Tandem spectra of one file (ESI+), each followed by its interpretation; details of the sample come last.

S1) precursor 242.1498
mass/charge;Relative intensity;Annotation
84.043;37;C4H6NO+
84.079;6;C5H10N+
86.095;33;C5H12N+
87.104;4;
105.059;4;
109.038;4;
112.084;4;
116.005;5;
120.079;9;C8H10N+
129.068;16;C10H9+
129.115;4;
135.080;4;
149.069;5;C8H9N2O+ (loss of C3H11NO2)
153.096;4;
156.085;4;
181.064;4;
193.138;5;
197.093;6;C9H13N2O3+ (loss of C2H7N)
197.127;87;C10H17N2O2+ (loss of CH3NO)
199.133;5;
211.148;4;
213.088;5;
216.092;5;
217.129;6;
225.125;100;
226.130;10;
228.088;13;
239.031;10;
The ion is C11H20N3O3+. It comes off at 60 s.

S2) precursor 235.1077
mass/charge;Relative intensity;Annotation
83.062;10;
91.056;14;
103.050;5;C3H7N2O2+
110.072;9;
118.065;11;C8H8N+
119.068;5;
120.080;100;C8H10N+
121.087;9;
124.064;4;
128.103;5;
132.082;9;C9H10N+
144.078;14;
161.106;4;C10H13N2+ (loss of C2H2O3)
162.093;17;
165.099;4;
169.089;4;
173.100;4;
189.090;7;
190.121;39;
199.184;6;
204.077;4;
205.094;4;C11H13N2O2+ (loss of CH2O)
206.984;6;
207.111;41;C11H15N2O2+ (loss of CO)
208.115;4;
223.098;4;
224.158;5;
235.106;80;C12H15N2O3+ precursor
Tentatively CYCLO(-PHE-SER), O=C1NC(Cc2ccccc2)C(=O)NC1CO or a related isomer (C12H14N2O3, [M+H]+). It comes off at 61 s.
Chance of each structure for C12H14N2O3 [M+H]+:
- CYCLO(-PHE-SER), O=C1NC(Cc2ccccc2)C(=O)NC1CO, p=62%
- something else, p=38%

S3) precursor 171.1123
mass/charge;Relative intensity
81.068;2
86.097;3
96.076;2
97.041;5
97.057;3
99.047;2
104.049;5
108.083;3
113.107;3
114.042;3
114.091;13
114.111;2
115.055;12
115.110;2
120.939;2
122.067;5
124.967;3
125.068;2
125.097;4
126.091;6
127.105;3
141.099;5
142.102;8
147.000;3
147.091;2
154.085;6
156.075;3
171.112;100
Ion formula probably C8H15N2O2+. Possibly formed in the source. It comes off at 61 s.

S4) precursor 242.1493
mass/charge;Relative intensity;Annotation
84.043;41;C4H6NO+
84.079;8;C5H10N+
86.096;52;C5H12N+
112.019;5;
120.080;7;C8H10N+
121.067;6;
124.099;3;
129.067;19;
129.101;7;C6H13N2O+
134.087;3;
141.067;5;
142.090;3;
149.002;3;
153.100;4;C8H13N2O+ (loss of C3H7NO2)
156.085;4;
169.132;5;C9H17N2O+ (loss of C2H3NO2)
171.151;3;
173.998;4;
194.084;4;
197.128;86;C10H17N2O2+ (loss of CH3NO)
198.104;3;
198.128;8;
208.094;9;
221.117;6;
225.121;100;C11H17N2O3+ (loss of NH3)
226.129;11;
228.095;7;
242.147;6;C11H20N3O3+ precursor
Tentatively CC(C)CC1NC(=O)C(CCC(N)=O)NC1=O or a related isomer (C11H19N3O3, [M+H]+). It comes off at 61 s.
Chance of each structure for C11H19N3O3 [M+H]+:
- CC(C)CC1NC(=O)C(CCC(N)=O)NC1=O, p=60%
- 3-(5-butan-2-yl-3,6-dioxopiperazin-2-yl)propanamide, CCC(C)C1NC(=O)C(CCC(N)=O)NC1=O (in silico), p=3%
- something else, p=37%

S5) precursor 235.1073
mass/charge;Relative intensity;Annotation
81.044;6;C4H5N2+
85.040;6;C3H5N2O+
90.951;7;
105.069;7;C8H9+
114.040;20;
118.065;12;C8H8N+
119.072;25;
120.080;100;C8H10N+
121.084;7;
129.098;5;
132.081;7;C9H10N+
142.068;5;
144.036;6;
146.053;5;
155.065;6;
159.065;6;
160.066;7;
162.085;6;
179.066;6;
182.919;7;
185.171;5;
187.083;7;
190.121;55;
200.074;7;
207.020;5;
207.114;56;
211.120;6;
235.106;71;C12H15N2O3+ precursor
Ion formula probably C12H15N2O3+. It comes off at 61 s.

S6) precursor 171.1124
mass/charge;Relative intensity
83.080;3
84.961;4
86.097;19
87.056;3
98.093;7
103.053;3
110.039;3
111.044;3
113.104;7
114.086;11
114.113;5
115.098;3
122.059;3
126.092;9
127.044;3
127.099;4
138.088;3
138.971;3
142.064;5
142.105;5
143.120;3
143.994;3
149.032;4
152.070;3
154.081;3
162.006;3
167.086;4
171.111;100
Ion formula probably C8H15N2O2+. Possibly formed in the source. It comes off at 62 s.

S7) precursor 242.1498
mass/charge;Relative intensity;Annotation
84.044;23;C4H6NO+
86.096;43;C5H12N+
113.071;2;
124.099;2;
129.064;7;C5H9N2O2+
129.106;2;
136.111;2;
169.139;2;
194.128;3;
197.128;85;C10H17N2O2+ (loss of CH3NO)
198.133;7;
209.135;2;
214.079;3;
225.122;100;C11H17N2O3+ (loss of NH3)
226.123;10;
226.151;3;
228.135;2;
236.135;2;
242.146;8;
Tentatively CC(C)CC1NC(=O)C(CCC(N)=O)NC1=O or a related isomer (C11H19N3O3, [M+H]+). It comes off at 62 s.
Chance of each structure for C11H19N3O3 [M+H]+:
- CC(C)CC1NC(=O)C(CCC(N)=O)NC1=O, p=62%
- 3-(5-butan-2-yl-3,6-dioxopiperazin-2-yl)propanamide, CCC(C)C1NC(=O)C(CCC(N)=O)NC1=O (in silico), p=3%
- something else, p=35%

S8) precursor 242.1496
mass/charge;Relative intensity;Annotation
81.034;3;
84.043;32;C4H6NO+
84.080;4;
85.045;3;
86.096;55;C5H12N+
87.099;3;
91.055;3;
95.068;2;
110.071;3;
113.103;2;
114.091;2;
116.062;2;
120.082;3;
128.110;3;
129.066;14;C5H9N2O2+
141.065;4;
141.099;4;
169.136;3;
189.139;2;
197.128;87;C10H17N2O2+ (loss of CH3NO)
198.128;9;
207.097;3;
216.092;2;
217.275;3;
223.094;2;
225.123;100;C11H17N2O3+ (loss of NH3)
226.126;10;
242.149;7;C11H20N3O3+ precursor
Tentatively CC(C)CC1NC(=O)C(CCC(N)=O)NC1=O or a related isomer (C11H19N3O3, [M+H]+). Class: Carboxylic acids and derivatives. It comes off at 63 s.
Chance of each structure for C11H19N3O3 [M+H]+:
- CC(C)CC1NC(=O)C(CCC(N)=O)NC1=O, p=62%
- 3-(5-butan-2-yl-3,6-dioxopiperazin-2-yl)propanamide, CCC(C)C1NC(=O)C(CCC(N)=O)NC1=O (in silico), p=3%
- something else, p=35%

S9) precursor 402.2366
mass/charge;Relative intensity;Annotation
84.079;9;C5H10N+
86.097;67;C5H12N+
110.068;4;
111.086;4;
129.102;36;C6H13N2O+
133.061;66;C4H9N2O3+
143.115;9;
144.080;100;C10H10N+
145.081;15;
146.060;7;C9H8NO+
147.076;5;C5H11N2O3+
156.077;5;
157.094;8;
161.108;22;C10H13N2+
162.113;9;
171.113;62;C8H15N2O2+
223.104;5;C6H15N4O5+
225.159;6;C12H21N2O2+
232.129;39;C9H18N3O4+
233.132;8;
242.187;6;
270.097;5;C12H16NO6+
270.183;47;
289.151;28;
317.682;5;
385.215;12;
400.215;5;
402.236;28;C17H32N5O6+ precursor
C17H32N5O6+; most likely C17H31N5O6 as [M+H]+. No structure assigned. A better scan would help confirm this. It comes off at 65 s.

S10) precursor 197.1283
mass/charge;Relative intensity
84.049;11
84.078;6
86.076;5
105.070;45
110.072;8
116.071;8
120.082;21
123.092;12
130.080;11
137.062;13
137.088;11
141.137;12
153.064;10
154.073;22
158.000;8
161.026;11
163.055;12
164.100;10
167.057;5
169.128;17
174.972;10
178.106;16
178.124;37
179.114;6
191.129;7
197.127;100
The ion is C10H17N2O2+. A better scan would help confirm this. It comes off at 65 s.

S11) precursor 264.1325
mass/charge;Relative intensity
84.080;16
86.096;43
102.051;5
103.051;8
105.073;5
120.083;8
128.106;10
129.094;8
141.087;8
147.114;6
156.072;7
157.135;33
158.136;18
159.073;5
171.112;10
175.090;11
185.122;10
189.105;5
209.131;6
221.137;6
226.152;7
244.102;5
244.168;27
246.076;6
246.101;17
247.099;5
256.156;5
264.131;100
The ion is C11H19N3NaO3+. Another ion of the same compound would help confirm this. It comes off at 65 s.

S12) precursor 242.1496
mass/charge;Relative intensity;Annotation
84.044;37;C4H6NO+
84.081;4;
86.096;54;C5H12N+
87.093;2;
105.071;2;
109.074;3;
110.064;3;
129.067;9;C5H9N2O2+
129.100;3;
147.108;3;
183.165;2;
197.128;64;C10H17N2O2+ (loss of CH3NO)
198.135;4;
225.122;100;C11H17N2O3+ (loss of NH3)
226.125;11;
242.153;5;
Tentatively CC(C)CC1NC(=O)C(CCC(N)=O)NC1=O or a related isomer (C11H19N3O3, [M+H]+). Class: Carboxylic acids and derivatives. It comes off at 66 s.
Chance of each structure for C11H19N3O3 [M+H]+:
- CC(C)CC1NC(=O)C(CCC(N)=O)NC1=O, p=61%
- 3-(5-butan-2-yl-3,6-dioxopiperazin-2-yl)propanamide, CCC(C)C1NC(=O)C(CCC(N)=O)NC1=O (in silico), p=3%
- something else, p=36%

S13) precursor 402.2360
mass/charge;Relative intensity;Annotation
86.096;43;C5H12N+
87.055;9;C3H7N2O+
110.069;7;C5H8N3+
117.069;5;C9H9+
129.102;22;C6H13N2O+
133.060;100;C4H9N2O3+
134.066;10;
143.073;10;
143.114;5;
144.080;63;C10H10N+
145.083;10;
153.099;6;
157.098;13;C7H13N2O2+
161.108;23;C10H13N2+
171.112;53;C8H15N2O2+
172.122;5;
207.111;6;
215.102;9;C9H15N2O4+
225.120;6;
225.157;12;
232.128;46;C9H18N3O4+
269.114;6;
270.182;33;
271.178;6;
272.108;5;
289.150;12;C11H21N4O5+
385.209;8;C17H29N4O6+ (loss of NH3)
402.233;14;C17H32N5O6+ precursor
C17H32N5O6+; most likely C17H31N5O6 as [M+H]+. No structure assigned. A better scan would help confirm this. It comes off at 66 s.

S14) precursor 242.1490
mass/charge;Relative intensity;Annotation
82.072;2;
84.046;21;C4H6NO+
86.096;70;C5H12N+
87.097;3;
114.091;3;
120.089;2;
129.064;6;C5H9N2O2+
129.100;5;
136.085;2;
141.104;5;
152.107;3;
164.044;3;
197.128;100;C10H17N2O2+ (loss of CH3NO)
198.132;9;
207.112;3;
217.129;3;
225.122;96;C11H17N2O3+ (loss of NH3)
226.125;10;
242.150;9;C11H20N3O3+ precursor
Tentatively CC(C)CC1NC(=O)C(CCC(N)=O)NC1=O or a related isomer (C11H19N3O3, [M+H]+). It comes off at 66 s.
Chance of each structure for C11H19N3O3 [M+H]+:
- CC(C)CC1NC(=O)C(CCC(N)=O)NC1=O, p=61%
- 3-(5-butan-2-yl-3,6-dioxopiperazin-2-yl)propanamide, CCC(C)C1NC(=O)C(CCC(N)=O)NC1=O (in silico), p=3%
- something else, p=36%

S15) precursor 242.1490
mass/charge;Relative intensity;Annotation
84.044;15;C4H6NO+
84.080;2;
86.096;37;C5H12N+
129.066;4;
129.100;2;
141.100;2;
156.074;2;
169.135;4;
197.128;88;C10H17N2O2+ (loss of CH3NO)
198.130;6;
225.123;100;C11H17N2O3+ (loss of NH3)
226.127;18;
242.149;7;C11H20N3O3+ precursor
Tentatively CC(C)CC1NC(=O)C(CCC(N)=O)NC1=O or a related isomer (C11H19N3O3, [M+H]+). It comes off at 67 s.
Chance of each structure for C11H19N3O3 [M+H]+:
- CC(C)CC1NC(=O)C(CCC(N)=O)NC1=O, p=62%
- 3-(5-butan-2-yl-3,6-dioxopiperazin-2-yl)propanamide, CCC(C)C1NC(=O)C(CCC(N)=O)NC1=O (in silico), p=3%
- something else, p=35%

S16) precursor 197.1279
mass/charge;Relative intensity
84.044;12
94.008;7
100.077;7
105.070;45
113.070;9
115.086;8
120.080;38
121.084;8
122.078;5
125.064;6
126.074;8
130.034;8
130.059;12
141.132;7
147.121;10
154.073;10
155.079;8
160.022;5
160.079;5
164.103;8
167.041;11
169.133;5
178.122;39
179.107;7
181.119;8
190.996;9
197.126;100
Ion formula probably C10H17N2O2+. It comes off at 68 s.

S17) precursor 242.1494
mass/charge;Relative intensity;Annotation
84.044;19;C4H6NO+
84.081;3;
86.097;35;C5H12N+
87.100;5;
129.065;5;C5H9N2O2+
141.101;2;
197.128;78;C10H17N2O2+ (loss of CH3NO)
198.129;7;
225.123;100;C11H17N2O3+ (loss of NH3)
226.127;14;
242.148;3;C11H20N3O3+ precursor
Tentatively CC(C)CC1NC(=O)C(CCC(N)=O)NC1=O or a related isomer (C11H19N3O3, [M+H]+). Class: Carboxylic acids and derivatives. It comes off at 68 s.
Chance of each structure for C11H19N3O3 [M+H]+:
- CC(C)CC1NC(=O)C(CCC(N)=O)NC1=O, p=62%
- 3-(5-butan-2-yl-3,6-dioxopiperazin-2-yl)propanamide, CCC(C)C1NC(=O)C(CCC(N)=O)NC1=O (in silico), p=3%
- something else, p=35%

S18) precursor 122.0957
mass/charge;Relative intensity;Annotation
79.051;5;
93.059;6;
95.047;5;
103.058;12;
105.026;3;
105.070;100;C8H9+ (loss of NH3)
106.074;15;
122.093;29;
The ion is C8H12N+. A better scan would help confirm this. It comes off at 68 s.

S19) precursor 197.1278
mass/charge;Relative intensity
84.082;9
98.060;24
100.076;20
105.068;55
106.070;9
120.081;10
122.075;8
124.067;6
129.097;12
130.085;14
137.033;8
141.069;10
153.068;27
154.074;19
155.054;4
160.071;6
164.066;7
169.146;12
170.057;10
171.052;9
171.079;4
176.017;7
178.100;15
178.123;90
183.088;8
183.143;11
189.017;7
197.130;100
Ion formula probably C10H17N2O2+. A better scan would help confirm this. It comes off at 68 s.

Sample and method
Species: Enterococcus faecium
Instrument: maXis 4G
Material: culture supernatant
Medium: tryptic soy broth
Extract: solid-phase extraction, methanol eluate
Dataset: AMG Bloom Attack
MassIVE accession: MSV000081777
